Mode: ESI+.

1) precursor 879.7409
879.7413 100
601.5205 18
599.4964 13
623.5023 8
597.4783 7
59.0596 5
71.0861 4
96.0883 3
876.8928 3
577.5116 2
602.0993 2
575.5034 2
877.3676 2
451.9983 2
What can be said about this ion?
Tentative composition C57H99O6+. Retention time: 18.2 min.

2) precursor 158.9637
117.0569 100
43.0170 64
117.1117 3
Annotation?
Reads as inorganic or metal-containing ion. A better scan would help confirm this. Confidence 0.68. Retention time: 18.9 min.

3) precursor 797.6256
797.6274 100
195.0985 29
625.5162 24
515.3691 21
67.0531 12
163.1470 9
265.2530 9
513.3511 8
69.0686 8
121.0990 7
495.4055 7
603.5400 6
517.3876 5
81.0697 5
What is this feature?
Tentative composition C48H86NaO7+. Retention time: 18.6 min.
Assigned peaks: 67.0531 C5H7+; 81.0697 C6H9+; 163.1470 C12H19+; 195.0985 C9H16NaO3+; 265.2530 C18H33O+; 515.3691 C30H52NaO5+; 517.3876 C32H53O5+; 797.6274 C48H86NaO7+ precursor

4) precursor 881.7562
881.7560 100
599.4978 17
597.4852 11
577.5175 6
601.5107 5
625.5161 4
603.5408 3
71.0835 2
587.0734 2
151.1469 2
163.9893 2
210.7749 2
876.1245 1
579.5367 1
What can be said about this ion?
Tentative composition C57H101O6+. Retention time: 18.4 min.

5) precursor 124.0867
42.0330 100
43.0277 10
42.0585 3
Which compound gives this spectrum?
Ion C6H10N3+, likely [M+H]+ of C6H9N3; structure open. Confidence 0.78. Retention time: 18.7 min.
Ranked candidates for C6H9N3 [M+H]+: benzene-1,3,5-triamine, Nc1cc(N)cc(N)c1: 0.34; 3,3'-Iminobispropanenitrile, N#CCCNCCC#N: 0.08; benzene-1,2,4-triamine, Nc1ccc(N)c(N)c1: 0.07; 2-amino-4,6-dimethylpyrimidine, Cc1cc(C)nc(N)n1: 0.04; other: 0.47
Assigned peaks: 42.0330 C2H4N+ (C4H6N2 lost)

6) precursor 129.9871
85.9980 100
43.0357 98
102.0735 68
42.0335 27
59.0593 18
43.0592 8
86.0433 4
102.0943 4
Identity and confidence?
Mass differences fit CO2 to 85.9980. Retention time: 18.6 min.

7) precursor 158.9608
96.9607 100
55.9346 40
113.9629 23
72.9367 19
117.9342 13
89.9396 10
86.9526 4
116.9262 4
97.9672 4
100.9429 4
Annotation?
Reads as inorganic or metal-containing ion. Confidence 0.80. Retention time: 19.9 min.

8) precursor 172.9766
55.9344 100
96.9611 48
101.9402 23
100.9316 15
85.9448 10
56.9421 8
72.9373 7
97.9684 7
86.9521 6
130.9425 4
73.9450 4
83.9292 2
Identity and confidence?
Reads as inorganic or metal-containing ion. Confidence 0.80. Retention time: 19.8 min.

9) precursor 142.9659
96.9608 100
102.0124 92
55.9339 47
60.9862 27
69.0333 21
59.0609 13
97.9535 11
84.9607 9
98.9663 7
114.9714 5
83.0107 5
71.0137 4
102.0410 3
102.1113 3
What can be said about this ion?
[M+H]+ of C3H4Cl2O2; a weak lead is Dalapon, CC(Cl)(Cl)C(=O)O or something close to it. Much of the strong signal is not assigned to this ion. Retention time: 19.8 min.

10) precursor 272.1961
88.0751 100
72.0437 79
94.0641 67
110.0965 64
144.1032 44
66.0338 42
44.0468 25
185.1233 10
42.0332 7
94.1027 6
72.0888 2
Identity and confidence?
Fragments with one fitting formula: 110.0965 C7H12N+, 88.0751 C4H10NO+, 72.0437 C3H6NO+, 66.0338 C4H4N+, 42.0332 C2H4N+. Retention time: 17.8 min.

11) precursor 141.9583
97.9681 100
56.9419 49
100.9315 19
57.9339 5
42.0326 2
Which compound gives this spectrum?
Reads as inorganic or metal-containing ion. Confidence 0.80. Retention time: 19.0 min.

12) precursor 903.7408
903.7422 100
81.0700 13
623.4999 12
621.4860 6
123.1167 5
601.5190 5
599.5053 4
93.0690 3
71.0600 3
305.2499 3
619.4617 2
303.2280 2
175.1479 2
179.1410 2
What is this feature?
Tentative composition C59H99O6+. Retention time: 17.9 min.
Assigned peaks: 81.0700 C6H9+; 93.0690 C7H9+; 123.1167 C9H15+; 175.1479 C13H19+; 601.5190 C39H69O4+; 621.4860 C41H65O4+; 623.4999 C41H67O4+; 903.7422 C59H99O6+ precursor

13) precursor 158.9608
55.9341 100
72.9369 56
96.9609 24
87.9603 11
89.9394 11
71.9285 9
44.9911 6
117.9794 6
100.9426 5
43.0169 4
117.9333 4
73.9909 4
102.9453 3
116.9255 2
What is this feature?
Reads as inorganic or metal-containing ion. Confidence 0.80. Retention time: 19.5 min.

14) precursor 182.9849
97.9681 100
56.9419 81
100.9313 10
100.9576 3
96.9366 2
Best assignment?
Probably not a sample metabolite as such: iron adduct ion, FeC5H7N2O2+. Confidence 0.81. Retention time: 18.9 min.

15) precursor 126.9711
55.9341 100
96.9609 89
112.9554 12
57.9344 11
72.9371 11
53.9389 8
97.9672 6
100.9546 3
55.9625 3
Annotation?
Reads as inorganic or metal-containing ion. Confidence 0.80. Retention time: 19.3 min.

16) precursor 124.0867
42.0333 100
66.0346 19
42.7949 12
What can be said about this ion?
Ion C6H10N3+, likely [M+H]+ of C6H9N3; structure open. Confidence 0.78. Retention time: 18.6 min.
Ranked candidates for C6H9N3 [M+H]+: 2-amino-4,6-dimethylpyrimidine, Cc1cc(C)nc(N)n1: 0.34; 2,5-dimethylpyrimidin-4-amine, Cc1ncc(C)c(N)n1: 0.15; other: 0.51
Assigned peaks: 42.0333 C2H4N+ (C4H6N2 lost); 66.0346 C4H4N+ (C2H6N2 lost)

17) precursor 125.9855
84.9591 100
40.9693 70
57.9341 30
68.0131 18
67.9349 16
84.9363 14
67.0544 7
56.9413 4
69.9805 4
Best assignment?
Reads as inorganic or metal-containing ion. A better scan would help confirm this. Confidence 0.78. Retention time: 18.9 min.

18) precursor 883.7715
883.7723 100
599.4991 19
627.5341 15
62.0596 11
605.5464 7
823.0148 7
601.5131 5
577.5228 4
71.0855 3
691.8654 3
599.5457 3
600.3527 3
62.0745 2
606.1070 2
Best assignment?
Tentative composition C55H104NaO6+. Retention time: 18.8 min.

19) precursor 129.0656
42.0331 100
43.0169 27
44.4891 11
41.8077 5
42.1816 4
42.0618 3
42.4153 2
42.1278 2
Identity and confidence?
Tentative composition C5H9N2O2+. Confidence 0.73. Retention time: 17.7 min.
Assigned peaks: 42.0331 C2H4N+ (C3H5NO2 lost); 43.0169 C2H3O+ (C3H6N2O lost)

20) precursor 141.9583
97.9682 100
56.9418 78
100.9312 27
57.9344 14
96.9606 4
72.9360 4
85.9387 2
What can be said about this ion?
Reads as inorganic or metal-containing ion. Confidence 0.80. Retention time: 19.4 min.

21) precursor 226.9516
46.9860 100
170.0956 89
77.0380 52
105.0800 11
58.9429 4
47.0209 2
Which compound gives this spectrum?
No annotation. Retention time: 18.8 min.

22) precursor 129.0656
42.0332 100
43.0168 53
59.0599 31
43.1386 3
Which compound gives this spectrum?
Tentative composition C5H9N2O2+. Confidence 0.51. Retention time: 18.1 min.
Ranked candidates: CC(=O)NCC(N)C(=O)O as [M+H-H2O]+: 0.09; N-(2-oxoazetidin-3-yl)acetamide, CC(=O)NC1CNC1=O as [M+H]+: 0.04; other: 0.87
Assigned peaks: 42.0332 C2H4N+ (C3H5NO2 lost); 43.0168 C2H3O+ (C3H6N2O lost); 59.0599 C2H7N2+ (C3H2O2 lost)

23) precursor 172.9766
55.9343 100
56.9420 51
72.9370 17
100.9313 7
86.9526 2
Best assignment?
Reads as inorganic or metal-containing ion. Confidence 0.80. Retention time: 19.4 min.

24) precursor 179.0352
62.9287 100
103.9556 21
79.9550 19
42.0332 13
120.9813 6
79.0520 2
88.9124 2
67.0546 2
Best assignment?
Reads as inorganic or metal-containing ion. Confidence 0.80. Retention time: 18.9 min.

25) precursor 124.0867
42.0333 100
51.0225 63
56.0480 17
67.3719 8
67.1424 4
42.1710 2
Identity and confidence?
Ion C6H10N3+, likely [M+H]+ of C6H9N3; structure open. Confidence 0.85. Retention time: 17.9 min.
Ranked candidates for C6H9N3 [M+H]+: 1,5,8,8a-tetrahydroimidazo[1,2-a]pyrimidine, C1=CNC2NC=CN2C1: 0.08; 1,2,3,4-tetrahydrocyclopenta[c]pyrazol-3-amine, NC1NNC2=C1CC=C2: 0.04; 2-[ethenyl(ethyl)hydrazinylidene]acetonitrile, C=CN(CC)N=CC#N: 0.03; other: 0.85
Assigned peaks: 42.0333 C2H4N+ (C4H6N2 lost); 51.0225 C4H3+ (C2H7N3 lost)

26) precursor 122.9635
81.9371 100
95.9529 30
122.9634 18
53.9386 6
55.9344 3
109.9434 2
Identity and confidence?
Reads as inorganic or metal-containing ion. Confidence 0.80. Retention time: 19.1 min.

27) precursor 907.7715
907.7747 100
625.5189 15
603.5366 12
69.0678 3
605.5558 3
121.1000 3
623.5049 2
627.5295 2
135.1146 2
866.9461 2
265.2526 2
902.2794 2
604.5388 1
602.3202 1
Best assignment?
Tentative composition C57H104NaO6+. Retention time: 18.5 min.
Assigned peaks: 121.1000 C9H13+; 265.2526 C18H33O+; 625.5189 C41H69O4+; 627.5295 C39H72NaO4+; 907.7747 C57H104NaO6+ precursor

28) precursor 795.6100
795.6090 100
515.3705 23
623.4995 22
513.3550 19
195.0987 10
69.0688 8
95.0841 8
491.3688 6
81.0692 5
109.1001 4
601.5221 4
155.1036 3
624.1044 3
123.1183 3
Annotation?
Tentative composition C48H84NaO7+. Retention time: 18.2 min.
Assigned peaks: 69.0688 C5H9+; 81.0692 C6H9+; 109.1001 C8H13+; 155.1036 C7H16NaO2+; 195.0987 C9H16NaO3+; 491.3688 C28H52NaO5+; 623.4995 C39H68NaO4+ (C9H16O3 lost); 795.6090 C48H84NaO7+ precursor

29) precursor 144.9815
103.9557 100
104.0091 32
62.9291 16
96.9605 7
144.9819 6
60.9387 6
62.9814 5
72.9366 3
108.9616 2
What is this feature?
Reads as inorganic or metal-containing ion. Confidence 0.80. Retention time: 19.0 min.

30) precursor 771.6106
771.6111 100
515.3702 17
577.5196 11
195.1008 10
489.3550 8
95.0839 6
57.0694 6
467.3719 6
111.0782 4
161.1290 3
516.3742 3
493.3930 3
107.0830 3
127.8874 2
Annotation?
Tentative composition C46H84NaO7+. Retention time: 18.4 min.
Assigned peaks: 57.0694 C4H9+; 111.0782 C5H12NaO+; 195.1008 C11H15O3+; 467.3719 C28H51O5+; 515.3702 C30H52NaO5+; 577.5196 C37H69O4+ (C9H15NaO3 lost); 771.6111 C46H84NaO7+ precursor

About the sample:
Organism or sample type: Aspergillus section Flavi
MS platform: Agilent Quadrupole Time-of-Flight LC/MS
Preparation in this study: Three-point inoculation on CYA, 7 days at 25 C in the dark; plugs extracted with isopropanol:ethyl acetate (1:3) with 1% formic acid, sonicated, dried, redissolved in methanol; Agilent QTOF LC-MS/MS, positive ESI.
Run details: extract: isopropanol:ethyl acetate (1:3) with 1% formic acid; material: agar culture plugs; time: 7 days; medium: Czapek yeast agar (CYA)
Data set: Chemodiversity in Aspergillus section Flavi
